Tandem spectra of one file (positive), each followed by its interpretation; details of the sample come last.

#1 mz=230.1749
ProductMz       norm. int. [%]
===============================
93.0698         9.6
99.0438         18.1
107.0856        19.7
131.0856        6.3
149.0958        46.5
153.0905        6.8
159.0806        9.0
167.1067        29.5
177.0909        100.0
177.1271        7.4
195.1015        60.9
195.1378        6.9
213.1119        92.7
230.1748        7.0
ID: Ion formula C12H24NO3+; adduct and structure open. A better scan would help confirm this. Much of the strong signal is not assigned to this ion. It comes off at 131 s.

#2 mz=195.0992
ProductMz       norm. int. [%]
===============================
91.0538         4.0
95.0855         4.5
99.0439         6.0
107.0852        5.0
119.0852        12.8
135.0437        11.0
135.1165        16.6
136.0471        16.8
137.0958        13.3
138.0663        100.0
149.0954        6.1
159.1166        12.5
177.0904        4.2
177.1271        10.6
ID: C11H15O3+; most likely C11H14O3 as [M+H]+. No structure assigned. It comes off at 151 s.

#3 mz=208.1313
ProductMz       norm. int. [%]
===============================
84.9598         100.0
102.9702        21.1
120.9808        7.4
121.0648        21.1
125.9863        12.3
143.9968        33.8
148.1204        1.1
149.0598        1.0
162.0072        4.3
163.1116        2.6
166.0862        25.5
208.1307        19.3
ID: Ion formula C10H19NNaO2+; adduct and structure open. Another ion of the same compound would help confirm this. Much of the strong signal is not assigned to this ion. It comes off at 156 s.

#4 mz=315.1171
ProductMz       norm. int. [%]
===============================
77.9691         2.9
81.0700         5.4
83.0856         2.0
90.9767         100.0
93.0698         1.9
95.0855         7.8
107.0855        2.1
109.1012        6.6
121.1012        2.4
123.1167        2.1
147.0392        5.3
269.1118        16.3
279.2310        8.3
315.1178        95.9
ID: Mass differences fit CH2O2 to 269.1118. Small ions: 109.1012 C8H13+, 95.0855 C7H11+, 81.0700 C6H9+. It comes off at 254 s.

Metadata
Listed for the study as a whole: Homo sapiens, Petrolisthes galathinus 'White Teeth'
MS platform: Q Exactive
Extract: methanol-water (1:1)
Method: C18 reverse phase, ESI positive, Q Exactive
Study: phase2 1000 teeth
Keywords: Teeth, Stains
Repository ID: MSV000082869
